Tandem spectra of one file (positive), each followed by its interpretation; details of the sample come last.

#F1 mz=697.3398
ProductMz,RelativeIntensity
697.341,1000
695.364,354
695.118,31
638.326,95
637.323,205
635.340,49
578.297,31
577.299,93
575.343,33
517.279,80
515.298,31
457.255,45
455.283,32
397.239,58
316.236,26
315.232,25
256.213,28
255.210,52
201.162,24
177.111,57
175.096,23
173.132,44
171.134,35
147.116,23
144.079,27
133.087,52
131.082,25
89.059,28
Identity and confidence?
Ion formula probably C33H54NaO14+. A better scan would help confirm this. Retention 6.1 min.

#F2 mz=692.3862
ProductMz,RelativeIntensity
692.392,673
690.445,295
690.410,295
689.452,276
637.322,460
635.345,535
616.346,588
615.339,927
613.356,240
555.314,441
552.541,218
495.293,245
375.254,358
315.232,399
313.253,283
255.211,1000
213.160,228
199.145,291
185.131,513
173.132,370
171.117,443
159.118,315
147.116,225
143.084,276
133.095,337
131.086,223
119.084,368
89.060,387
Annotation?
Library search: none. Formula: undetermined. Small ions: 173.132 C13H17+, 171.117 C13H15+, 147.116 C11H15+, 131.086 C10H11+, 89.060 C4H9O2+. Commonly read as 89.060 (polyethylene glycol unit), though other structures fit. Retention 6.1 min.

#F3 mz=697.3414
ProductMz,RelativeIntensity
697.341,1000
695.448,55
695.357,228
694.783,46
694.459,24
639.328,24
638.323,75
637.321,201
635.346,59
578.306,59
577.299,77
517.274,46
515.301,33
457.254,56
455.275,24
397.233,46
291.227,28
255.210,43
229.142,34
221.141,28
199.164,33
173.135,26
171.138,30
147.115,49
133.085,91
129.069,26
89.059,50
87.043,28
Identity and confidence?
Ion formula probably C33H54NaO14+. A better scan would help confirm this. Retention 6.1 min.

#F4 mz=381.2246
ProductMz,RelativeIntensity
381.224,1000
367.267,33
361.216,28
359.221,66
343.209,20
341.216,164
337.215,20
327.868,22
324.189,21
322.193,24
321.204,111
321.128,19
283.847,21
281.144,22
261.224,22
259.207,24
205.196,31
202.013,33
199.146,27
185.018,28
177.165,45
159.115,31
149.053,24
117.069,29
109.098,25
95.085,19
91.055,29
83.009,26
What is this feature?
Ion formula probably C19H34NaO6+. A better scan would help confirm this. Retention 6.1 min.

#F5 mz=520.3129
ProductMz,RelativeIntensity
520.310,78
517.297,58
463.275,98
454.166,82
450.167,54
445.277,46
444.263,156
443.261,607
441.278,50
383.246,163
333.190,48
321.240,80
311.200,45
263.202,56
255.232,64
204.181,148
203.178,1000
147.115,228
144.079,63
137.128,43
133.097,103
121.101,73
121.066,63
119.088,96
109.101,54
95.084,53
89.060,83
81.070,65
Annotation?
Ion formula probably C25H46NO10+. Retention 6.1 min.

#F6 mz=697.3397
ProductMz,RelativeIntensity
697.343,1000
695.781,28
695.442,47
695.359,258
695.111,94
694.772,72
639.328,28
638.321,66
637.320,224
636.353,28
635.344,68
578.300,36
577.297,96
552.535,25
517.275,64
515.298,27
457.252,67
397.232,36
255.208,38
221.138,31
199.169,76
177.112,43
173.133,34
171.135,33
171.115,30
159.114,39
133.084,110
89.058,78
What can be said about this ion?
Ion formula probably C33H54NaO14+. A better scan would help confirm this. Retention 6.1 min.

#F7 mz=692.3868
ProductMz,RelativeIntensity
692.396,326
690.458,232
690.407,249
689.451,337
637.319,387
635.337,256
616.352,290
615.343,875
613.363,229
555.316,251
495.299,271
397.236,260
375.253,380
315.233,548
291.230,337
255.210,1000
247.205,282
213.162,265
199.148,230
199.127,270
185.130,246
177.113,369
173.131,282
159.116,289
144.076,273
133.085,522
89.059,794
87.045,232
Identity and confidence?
Ion formula probably C33H58NO14+. A better scan would help confirm this. Retention 6.1 min.

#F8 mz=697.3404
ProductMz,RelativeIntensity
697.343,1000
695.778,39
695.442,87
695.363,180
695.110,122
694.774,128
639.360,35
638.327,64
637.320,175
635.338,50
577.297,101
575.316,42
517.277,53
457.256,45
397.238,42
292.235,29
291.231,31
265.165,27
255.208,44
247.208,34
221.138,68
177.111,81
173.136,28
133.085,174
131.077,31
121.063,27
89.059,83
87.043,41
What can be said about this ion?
Ion formula probably C33H54NaO14+. A better scan would help confirm this. Retention 6.2 min.

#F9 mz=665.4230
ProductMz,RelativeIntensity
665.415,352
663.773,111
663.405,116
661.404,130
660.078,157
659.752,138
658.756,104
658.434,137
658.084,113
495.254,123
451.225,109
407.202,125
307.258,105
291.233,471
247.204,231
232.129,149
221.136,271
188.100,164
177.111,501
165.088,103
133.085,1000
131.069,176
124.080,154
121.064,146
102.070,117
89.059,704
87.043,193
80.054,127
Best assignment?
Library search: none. Formula: undetermined. Small ions: 89.059 C4H9O2+, 87.043 C4H7O2+. Commonly read as 89.059 (polyethylene glycol unit), though other structures fit. Retention 6.2 min.

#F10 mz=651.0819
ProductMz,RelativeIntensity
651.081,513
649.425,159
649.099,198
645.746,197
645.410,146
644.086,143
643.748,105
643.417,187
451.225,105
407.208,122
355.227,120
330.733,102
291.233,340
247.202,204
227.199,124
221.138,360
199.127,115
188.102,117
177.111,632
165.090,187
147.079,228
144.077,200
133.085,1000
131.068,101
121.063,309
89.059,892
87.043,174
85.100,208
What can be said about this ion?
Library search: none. Formula: undetermined. Small ions: 89.059 C4H9O2+, 87.043 C4H7O2+, 85.100 C6H13+. Commonly read as 89.059 (polyethylene glycol unit), though other structures fit. Retention 6.2 min.

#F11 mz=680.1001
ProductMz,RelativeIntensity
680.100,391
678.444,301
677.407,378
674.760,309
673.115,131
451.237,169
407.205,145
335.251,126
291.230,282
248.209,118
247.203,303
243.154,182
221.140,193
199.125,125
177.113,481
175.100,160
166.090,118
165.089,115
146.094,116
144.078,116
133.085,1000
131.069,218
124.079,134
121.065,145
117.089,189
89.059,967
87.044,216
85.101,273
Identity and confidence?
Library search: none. Formula: undetermined. Small ions: 121.065 C8H9O+, 89.059 C4H9O2+, 87.044 C4H7O2+, 85.101 C6H13+. Commonly read as 89.059 (polyethylene glycol unit), though other structures fit. Retention 6.2 min.

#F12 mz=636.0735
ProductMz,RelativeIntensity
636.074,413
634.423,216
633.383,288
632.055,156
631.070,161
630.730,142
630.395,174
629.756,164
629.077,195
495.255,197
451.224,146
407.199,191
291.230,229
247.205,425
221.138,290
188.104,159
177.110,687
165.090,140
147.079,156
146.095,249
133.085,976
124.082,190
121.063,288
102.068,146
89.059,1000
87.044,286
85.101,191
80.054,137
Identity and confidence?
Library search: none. Formula: undetermined. Small ions: 89.059 C4H9O2+, 87.044 C4H7O2+, 85.101 C6H13+. Commonly read as 89.059 (polyethylene glycol unit), though other structures fit. Retention 6.2 min.

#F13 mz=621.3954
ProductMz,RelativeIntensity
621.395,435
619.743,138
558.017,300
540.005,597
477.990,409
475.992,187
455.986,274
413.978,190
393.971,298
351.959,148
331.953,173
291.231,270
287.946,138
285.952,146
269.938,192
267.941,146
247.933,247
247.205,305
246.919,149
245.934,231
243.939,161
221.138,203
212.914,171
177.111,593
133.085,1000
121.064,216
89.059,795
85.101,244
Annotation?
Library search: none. Formula: undetermined. Small ions: 89.059 C4H9O2+, 85.101 C6H13+. Commonly read as 89.059 (polyethylene glycol unit), though other structures fit. Retention 6.2 min.

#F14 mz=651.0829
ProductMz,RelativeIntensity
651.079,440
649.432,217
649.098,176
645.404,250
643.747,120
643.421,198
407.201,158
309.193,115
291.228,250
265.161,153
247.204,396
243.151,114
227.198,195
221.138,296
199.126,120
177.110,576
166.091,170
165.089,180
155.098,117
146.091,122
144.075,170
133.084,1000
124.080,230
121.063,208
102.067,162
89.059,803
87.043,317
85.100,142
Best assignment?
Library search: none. Formula: undetermined. Small ions: 146.091 C5H12N3O2+, 89.059 C4H9O2+, 85.100 C6H13+. Commonly read as 89.059 (polyethylene glycol unit), though other structures fit. Retention 6.2 min.

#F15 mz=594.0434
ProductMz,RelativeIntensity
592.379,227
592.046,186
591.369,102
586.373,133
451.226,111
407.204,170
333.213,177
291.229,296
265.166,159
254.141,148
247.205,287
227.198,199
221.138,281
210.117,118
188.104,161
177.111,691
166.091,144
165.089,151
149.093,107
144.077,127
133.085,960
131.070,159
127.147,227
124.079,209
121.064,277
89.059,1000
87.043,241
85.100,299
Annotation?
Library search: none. Formula: undetermined. Small ions: 89.059 C4H9O2+, 85.100 C6H13+. Commonly read as 89.059 (polyethylene glycol unit), though other structures fit. Retention 6.2 min.

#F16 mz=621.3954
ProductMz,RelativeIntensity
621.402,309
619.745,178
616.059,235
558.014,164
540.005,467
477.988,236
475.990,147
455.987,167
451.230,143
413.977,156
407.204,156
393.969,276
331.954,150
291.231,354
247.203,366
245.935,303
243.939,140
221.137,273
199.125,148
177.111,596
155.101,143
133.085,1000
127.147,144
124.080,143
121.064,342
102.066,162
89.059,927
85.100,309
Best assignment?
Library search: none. Formula: undetermined. Small ions: 127.147 C9H19+, 89.059 C4H9O2+, 85.100 C6H13+. Commonly read as 89.059 (polyethylene glycol unit), though other structures fit. Retention 6.2 min.

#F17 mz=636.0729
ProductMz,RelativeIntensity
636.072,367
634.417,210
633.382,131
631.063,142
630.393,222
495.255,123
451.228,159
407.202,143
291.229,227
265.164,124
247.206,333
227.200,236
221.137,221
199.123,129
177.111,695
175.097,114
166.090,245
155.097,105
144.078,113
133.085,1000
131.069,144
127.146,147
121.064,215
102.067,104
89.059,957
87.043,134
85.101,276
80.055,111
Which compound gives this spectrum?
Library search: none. Formula: undetermined. Small ions: 89.059 C4H9O2+, 87.043 C4H7O2+, 85.101 C6H13+. Commonly read as 89.059 (polyethylene glycol unit), though other structures fit. Retention 6.2 min.

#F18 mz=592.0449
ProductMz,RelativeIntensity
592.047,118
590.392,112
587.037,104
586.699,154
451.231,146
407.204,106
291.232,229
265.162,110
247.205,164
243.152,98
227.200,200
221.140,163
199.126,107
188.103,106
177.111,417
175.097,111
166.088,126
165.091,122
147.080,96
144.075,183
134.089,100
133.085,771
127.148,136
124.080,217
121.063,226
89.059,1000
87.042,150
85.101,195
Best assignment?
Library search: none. Formula: undetermined. Small ions: 127.148 C9H19+, 89.059 C4H9O2+, 85.101 C6H13+. Commonly read as 89.059 (polyethylene glycol unit), though other structures fit. Retention 6.2 min.

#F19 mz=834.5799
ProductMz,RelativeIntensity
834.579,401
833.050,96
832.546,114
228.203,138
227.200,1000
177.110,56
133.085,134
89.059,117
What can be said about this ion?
[M+NH4]+ of C40H80O16; probably CCCCCCCCCCCC(=O)OCCOCCOCCOCCOCCOCCOCCOCCOCCOCCOCCOCCOCCOCCO or a near isomer. Class: Fatty Acyls. Retention 6.2 min.
Possible structures for C40H80O16 [M+NH4]+ (probability): CCCCCCCCCCCC(=O)OCCOCCOCCOCCOCCOCCOCCOCCOCCOCCOCCOCCOCCOCCO: 0.76; something else: 0.24

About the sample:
Source: Homo sapiens
Acquired on: maXis impact HD
Sample: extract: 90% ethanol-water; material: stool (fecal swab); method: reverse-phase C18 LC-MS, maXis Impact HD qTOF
Project: American Gut Phase 1 - Metabolomics
Keywords: human, stool, fecal, metabolome
Repository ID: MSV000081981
